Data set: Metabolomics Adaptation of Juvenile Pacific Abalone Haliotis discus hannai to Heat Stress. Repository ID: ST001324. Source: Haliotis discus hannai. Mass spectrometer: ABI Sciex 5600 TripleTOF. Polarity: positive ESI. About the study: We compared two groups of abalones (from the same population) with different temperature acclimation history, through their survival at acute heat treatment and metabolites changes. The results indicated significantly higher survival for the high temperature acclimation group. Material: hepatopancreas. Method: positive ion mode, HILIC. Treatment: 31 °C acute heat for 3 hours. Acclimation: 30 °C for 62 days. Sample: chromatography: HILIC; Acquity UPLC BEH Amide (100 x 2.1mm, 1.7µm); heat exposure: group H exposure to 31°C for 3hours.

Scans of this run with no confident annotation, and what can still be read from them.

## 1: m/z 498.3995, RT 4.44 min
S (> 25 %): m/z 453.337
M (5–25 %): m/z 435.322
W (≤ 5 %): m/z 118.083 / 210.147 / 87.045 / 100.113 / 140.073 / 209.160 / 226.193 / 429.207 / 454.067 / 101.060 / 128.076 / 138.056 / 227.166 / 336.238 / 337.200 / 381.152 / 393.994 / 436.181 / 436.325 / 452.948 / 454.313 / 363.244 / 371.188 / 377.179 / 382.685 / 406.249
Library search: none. No formula scored well.

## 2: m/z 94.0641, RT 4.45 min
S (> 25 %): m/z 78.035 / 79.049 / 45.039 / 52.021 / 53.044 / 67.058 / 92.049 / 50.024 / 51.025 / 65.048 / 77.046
The ion is C6H8N+. This scan alone may not settle the call. Much of the strong signal is not assigned to this ion.

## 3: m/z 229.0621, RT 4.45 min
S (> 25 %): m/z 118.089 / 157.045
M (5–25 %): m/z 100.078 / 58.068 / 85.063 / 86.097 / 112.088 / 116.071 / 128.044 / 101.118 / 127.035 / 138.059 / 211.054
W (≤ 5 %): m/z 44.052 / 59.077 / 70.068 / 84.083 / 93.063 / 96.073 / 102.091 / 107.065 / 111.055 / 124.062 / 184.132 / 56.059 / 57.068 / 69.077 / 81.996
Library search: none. No formula scored well.

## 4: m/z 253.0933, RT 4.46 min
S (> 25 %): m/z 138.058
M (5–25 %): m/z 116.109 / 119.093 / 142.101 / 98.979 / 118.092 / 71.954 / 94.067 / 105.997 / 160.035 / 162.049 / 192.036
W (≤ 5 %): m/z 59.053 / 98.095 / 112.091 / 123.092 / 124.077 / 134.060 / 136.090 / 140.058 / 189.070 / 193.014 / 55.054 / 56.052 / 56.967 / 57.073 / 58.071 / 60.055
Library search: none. No formula scored well. Small ions: 94.067 C6H8N+.

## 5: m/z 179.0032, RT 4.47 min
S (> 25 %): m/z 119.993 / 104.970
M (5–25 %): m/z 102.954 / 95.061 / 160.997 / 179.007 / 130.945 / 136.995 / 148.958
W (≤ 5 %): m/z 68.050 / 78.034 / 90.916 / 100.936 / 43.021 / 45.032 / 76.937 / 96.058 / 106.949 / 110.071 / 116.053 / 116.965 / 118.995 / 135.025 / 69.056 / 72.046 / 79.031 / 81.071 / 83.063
Reads as inorganic or metal-containing ion.

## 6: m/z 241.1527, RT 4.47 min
S (> 25 %): m/z 104.108 [C5H14NO+] / 98.978
W (≤ 5 %): m/z 60.085 / 58.070 / 85.030 / 208.038 / 45.035 / 71.953 / 94.066 / 114.095 / 159.032
Ion formula probably C12H21N2O3+.

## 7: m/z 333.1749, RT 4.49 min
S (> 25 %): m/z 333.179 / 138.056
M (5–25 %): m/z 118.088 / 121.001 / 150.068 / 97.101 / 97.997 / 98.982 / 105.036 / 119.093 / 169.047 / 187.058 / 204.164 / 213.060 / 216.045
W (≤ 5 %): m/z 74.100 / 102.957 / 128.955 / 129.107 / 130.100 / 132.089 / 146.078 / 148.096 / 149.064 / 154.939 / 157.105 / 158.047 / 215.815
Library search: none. No formula scored well. Precursor loses C8H13NO5 to 130.100. Small ions: 118.088 C5H12NO2+, 97.101 C7H13+.

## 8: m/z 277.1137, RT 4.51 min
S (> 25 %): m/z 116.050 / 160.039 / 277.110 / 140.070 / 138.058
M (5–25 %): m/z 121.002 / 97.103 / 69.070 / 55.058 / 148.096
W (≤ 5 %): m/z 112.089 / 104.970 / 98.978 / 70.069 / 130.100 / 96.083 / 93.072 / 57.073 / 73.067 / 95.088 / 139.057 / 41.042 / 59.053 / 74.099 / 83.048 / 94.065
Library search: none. No formula scored well. Small ions: 97.103 C7H13+, 69.070 C5H9+.

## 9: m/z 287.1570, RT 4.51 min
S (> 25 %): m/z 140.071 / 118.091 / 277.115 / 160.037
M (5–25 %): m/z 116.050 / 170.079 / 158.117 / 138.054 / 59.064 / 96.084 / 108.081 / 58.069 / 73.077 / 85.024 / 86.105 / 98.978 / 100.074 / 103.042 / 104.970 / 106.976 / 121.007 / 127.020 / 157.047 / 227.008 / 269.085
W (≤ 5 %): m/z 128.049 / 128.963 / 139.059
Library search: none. No formula scored well. Precursor loses C5H7NO3 to 158.117. Small ions: 73.077 C3H9N2+.

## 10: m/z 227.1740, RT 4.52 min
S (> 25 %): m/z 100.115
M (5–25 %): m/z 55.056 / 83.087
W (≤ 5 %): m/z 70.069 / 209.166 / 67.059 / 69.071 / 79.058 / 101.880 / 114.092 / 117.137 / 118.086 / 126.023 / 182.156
Ion formula probably C12H23N2O2+. This spectrum alone may not be enough to confirm it. Much of the strong signal is not assigned to this ion.

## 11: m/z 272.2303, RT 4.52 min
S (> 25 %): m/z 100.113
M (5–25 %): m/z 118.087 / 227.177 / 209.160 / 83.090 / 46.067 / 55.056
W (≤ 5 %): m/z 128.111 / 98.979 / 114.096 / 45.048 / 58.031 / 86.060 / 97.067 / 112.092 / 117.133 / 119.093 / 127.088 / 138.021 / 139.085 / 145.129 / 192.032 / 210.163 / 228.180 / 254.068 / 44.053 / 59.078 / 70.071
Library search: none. No formula scored well. Precursor loses C2H7N to 227.177. Small ions: 55.056 C4H7+, 46.067 C2H8N+.

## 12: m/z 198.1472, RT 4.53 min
S (> 25 %): m/z 118.087 [C5H12NO2+ (C6H8 lost)] / 43.059 / 58.068 / 139.062
M (5–25 %): m/z 41.044 / 55.059 / 59.075 / 67.055 [C5H7+] / 71.087 [C5H11+] / 82.066 [C5H8N+] / 83.050 [C5H7O+] / 138.058 / 152.146 [C10H18N+ (CH2O2 lost)] / 57.070 [C4H9+] / 69.035 [C4H5O+] / 81.037 / 85.069 / 86.099 [C5H12N+] / 91.040 / 94.066 [C6H8N+] / 98.982 / 125.083 / 140.060 / 170.158 / 61.032 / 71.954 / 73.056 / 79.054 [C6H7+]
Ion formula probably C11H20NO2+.

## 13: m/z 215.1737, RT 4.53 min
S (> 25 %): m/z 170.156 [C10H20NO+ (CH3NO lost)] / 71.085 [C5H11+]
M (5–25 %): m/z 100.078 / 43.055 [C3H7+] / 83.051 / 57.074 / 70.069 / 88.113 [C5H14N+] / 114.093 [C6H12NO+] / 111.046 [C6H7O2+] / 141.051 / 198.155
W (≤ 5 %): m/z 41.040 / 82.067 / 55.058 / 72.086 / 84.086 / 85.069 / 86.065 / 95.066 / 97.079 / 110.069 / 128.079 / 152.148 / 154.941 / 156.139 / 44.012 / 67.049
Tentatively N'-pentylhexanediamide, CCCCCNC(=O)CCCCC(N)=O or a related isomer (C11H22N2O2, [M+H]+). Likely class: Fatty Acyls.
Ranked candidates for C11H22N2O2 [M+H]+: N'-pentylhexanediamide, CCCCCNC(=O)CCCCC(N)=O, p=0.48; other, p=0.52

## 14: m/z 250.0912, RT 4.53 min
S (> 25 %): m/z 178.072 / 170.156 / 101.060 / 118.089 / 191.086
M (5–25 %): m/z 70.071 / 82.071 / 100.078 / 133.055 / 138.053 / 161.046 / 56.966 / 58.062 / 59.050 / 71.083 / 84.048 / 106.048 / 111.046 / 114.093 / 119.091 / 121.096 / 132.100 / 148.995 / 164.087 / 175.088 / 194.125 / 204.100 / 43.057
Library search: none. Formula candidates: C10H20NO2S2+ 0.14. Small ions: 59.050 C3H7O+.

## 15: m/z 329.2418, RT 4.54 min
S (> 25 %): m/z 98.986 / 114.093 [C6H12NO+] / 170.156 [C10H20NO+] / 198.149 [C11H20NO2+]
M (5–25 %): m/z 88.117 / 97.031 / 100.075 [C5H10NO+] / 101.117 / 115.086 [C5H11N2O+] / 118.097 / 157.043 / 41.040 [C3H5+] / 71.085 [C5H11+] / 74.058 / 80.978 / 84.079 / 103.054 [C8H7+] / 104.991 / 110.062 [C6H8NO+] / 111.040 / 112.083 / 128.074 / 152.141 / 156.043 / 171.133 / 174.985 / 184.033 / 184.176
Ion formula probably C17H33N2O4+. This spectrum alone may not be enough to confirm it.

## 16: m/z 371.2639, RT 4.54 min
S (> 25 %): m/z 210.149
M (5–25 %): m/z 244.198 / 227.175 / 128.071 [C6H10NO2+] / 182.153 / 111.049 / 337.208 / 354.237 / 140.073 [C7H10NO2+] / 70.069 / 100.113 [C6H14N+] / 129.059 / 229.160 [C16H21O+] / 253.177
W (≤ 5 %): m/z 71.089 / 114.093 / 149.131 / 209.168 / 336.228 / 55.057 / 82.070 / 83.054 / 84.082 / 101.069 / 107.047 / 126.069 / 127.033 / 139.065
Tentatively N'-[6-[(6-amino-6-oxohexanoyl)amino]hexyl]hexanediamide, NC(=O)CCCCC(=O)NCCCCCCNC(=O)CCCCC(N)=O or a related isomer (C18H34N4O4, [M+H]+).
Ranked candidates for C18H34N4O4 [M+H]+: N'-[6-[(6-amino-6-oxohexanoyl)amino]hexyl]hexanediamide, NC(=O)CCCCC(=O)NCCCCCCNC(=O)CCCCC(N)=O, p=0.43; other, p=0.57

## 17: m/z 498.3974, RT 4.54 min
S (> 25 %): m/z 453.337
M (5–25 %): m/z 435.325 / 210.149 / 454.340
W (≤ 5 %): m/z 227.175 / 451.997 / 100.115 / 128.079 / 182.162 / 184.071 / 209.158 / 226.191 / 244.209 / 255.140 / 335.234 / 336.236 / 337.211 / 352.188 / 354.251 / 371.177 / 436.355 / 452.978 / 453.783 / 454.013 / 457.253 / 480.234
Ion formula probably C25H56NO8+. This spectrum alone may not be enough to confirm it. Much of the strong signal is not assigned to this ion.

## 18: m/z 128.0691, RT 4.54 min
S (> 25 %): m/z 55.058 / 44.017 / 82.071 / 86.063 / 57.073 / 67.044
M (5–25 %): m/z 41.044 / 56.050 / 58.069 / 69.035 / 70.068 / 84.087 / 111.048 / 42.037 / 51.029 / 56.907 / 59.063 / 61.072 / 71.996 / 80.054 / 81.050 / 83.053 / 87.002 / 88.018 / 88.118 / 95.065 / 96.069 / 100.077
Ion C6H10NO2+, likely [M+H]+ of C6H9NO2; structure open. Much of the strong signal is not assigned to this ion.

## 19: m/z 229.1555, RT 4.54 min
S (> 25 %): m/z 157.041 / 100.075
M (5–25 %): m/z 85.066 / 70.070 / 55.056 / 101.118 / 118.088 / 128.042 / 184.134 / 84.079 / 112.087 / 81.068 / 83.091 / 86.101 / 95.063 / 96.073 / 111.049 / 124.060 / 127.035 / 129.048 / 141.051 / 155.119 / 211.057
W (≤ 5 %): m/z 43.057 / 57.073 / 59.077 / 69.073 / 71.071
Ion formula probably C11H21N2O3+. This scan alone may not settle the call. Much of the strong signal is not assigned to this ion.
